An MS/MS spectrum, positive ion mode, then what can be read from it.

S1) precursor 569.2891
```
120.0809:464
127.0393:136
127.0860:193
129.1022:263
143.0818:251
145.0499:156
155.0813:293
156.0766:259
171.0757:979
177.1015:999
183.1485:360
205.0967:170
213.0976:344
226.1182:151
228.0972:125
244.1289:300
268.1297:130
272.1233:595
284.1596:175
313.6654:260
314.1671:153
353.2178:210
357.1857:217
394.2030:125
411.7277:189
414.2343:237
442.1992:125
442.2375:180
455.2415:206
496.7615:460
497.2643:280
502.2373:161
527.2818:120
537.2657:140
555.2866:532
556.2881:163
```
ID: Low-mass fragments fit 171.0757 C7H11N2O3+, 156.0766 C6H10N3O2+, 155.0813 C7H11N2O2+, 129.1022 C6H13N2O+, 127.0860 C6H11N2O+, 127.0393 C6H7O3+, 120.0809 C8H10N+. Retention time: 232 s.

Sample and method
Species: Staphylococcus aureus
Acquired on: maXis
Material: culture supernatant XAD16 extract
Medium: BHI liquid medium
Method: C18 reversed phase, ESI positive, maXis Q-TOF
Strain: JE2
Setting: anaerobic culture
Treatment: monoculture
Dataset: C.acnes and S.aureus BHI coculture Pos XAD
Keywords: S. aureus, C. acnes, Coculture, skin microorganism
